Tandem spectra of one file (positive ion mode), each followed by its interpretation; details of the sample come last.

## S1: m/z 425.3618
379.320 = 10000 C24H43O3+ (loss of C2H6O)
171.137 = 5400 C10H19O2+
425.362 = 4929 C26H49O4+ (precursor)
237.222 = 4758 C16H29O+
255.230 = 4045 C16H31O2+
125.093 = 4016
189.146 = 3376
143.105 = 2236
219.214 = 1709
423.337 = 1696
191.174 = 1638
238.228 = 1453
97.102 = 1354 C7H13+
95.087 = 1282
Best ion formula, uncertain: C26H49O4+. Eluted at 543 s.
Structure candidates for C26H48O4 [M+H]+, most likely first: 4-heptyl-8-tridecyl-1,5-dioxocane-2,6-dione, CCCCCCCCCCCCCC1CC(=O)OC(CCCCCCC)CC(=O)O1 0.07; 7-[(Z)-hexadec-9-enoyl]oxydecanoic acid, CCCCCCC=CCCCCCCCC(=O)OC(CCC)CCCCCC(=O)O 0.06; CCCCCCCCC=CCCCCCCCC(=O)OCCCCCCCC(=O)O (in silico) 0.03; 3-hydroxy octanoic acid-C18:1, CCCCCCCCC=CCCCCCCCC(=O)OC(CCCCC)CC(=O)O 0.03; none of these 0.81

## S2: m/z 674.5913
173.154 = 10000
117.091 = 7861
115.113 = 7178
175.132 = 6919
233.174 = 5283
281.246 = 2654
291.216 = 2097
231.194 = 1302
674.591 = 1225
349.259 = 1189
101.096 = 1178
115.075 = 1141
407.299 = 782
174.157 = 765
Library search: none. Ranked ion formulas (unconfirmed): C39H80NO7+, score 0.78. If C39H80NO7+: peaks explained: 407.299 C21H43O7+, 349.259 C18H37O6+, 291.216 C15H31O5+, 281.246 C18H33O2+, 233.174 C12H25O4+, 231.194 C13H27O3+, 175.132 C9H19O3+, 173.154 C10H21O2+, 117.091 C6H13O2+, 115.113 C7H15O+, 115.075 C6H11O2+, 101.096 C6H13O+. Eluted at 572 s.

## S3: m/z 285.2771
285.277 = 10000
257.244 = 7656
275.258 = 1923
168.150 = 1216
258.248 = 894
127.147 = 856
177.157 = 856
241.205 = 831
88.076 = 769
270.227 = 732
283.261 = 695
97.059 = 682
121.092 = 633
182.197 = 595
Best ion formula, uncertain: C18H37O2+. Eluted at 533 s.

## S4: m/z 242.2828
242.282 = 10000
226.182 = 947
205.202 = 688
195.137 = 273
Best ion formula, uncertain: C16H36N+. Eluted at 532 s.

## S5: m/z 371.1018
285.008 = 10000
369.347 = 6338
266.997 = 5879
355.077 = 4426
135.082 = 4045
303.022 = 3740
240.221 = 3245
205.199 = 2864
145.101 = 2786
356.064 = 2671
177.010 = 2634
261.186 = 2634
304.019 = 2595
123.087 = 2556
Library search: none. Formula: undetermined. By mass alone: 145.101 C11H13+. Eluted at 590 s.

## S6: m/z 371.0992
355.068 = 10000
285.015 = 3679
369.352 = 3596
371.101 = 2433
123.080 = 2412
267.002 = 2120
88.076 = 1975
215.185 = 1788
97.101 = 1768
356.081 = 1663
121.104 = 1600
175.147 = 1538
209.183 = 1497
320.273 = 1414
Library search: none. Formula: undetermined. By mass alone: 97.101 C7H13+, 88.076 C4H10NO+. Eluted at 576 s.

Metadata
Source: Homo sapiens
Mass spectrometer: maXis
Preparation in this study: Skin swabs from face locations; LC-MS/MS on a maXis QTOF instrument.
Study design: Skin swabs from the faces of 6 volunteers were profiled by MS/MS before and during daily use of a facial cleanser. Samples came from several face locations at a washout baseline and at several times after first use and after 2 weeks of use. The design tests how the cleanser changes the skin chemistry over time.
Sample: time: end of washout, week 4; treatment: no cleanser (washout, water only); material: facial skin swab
Title: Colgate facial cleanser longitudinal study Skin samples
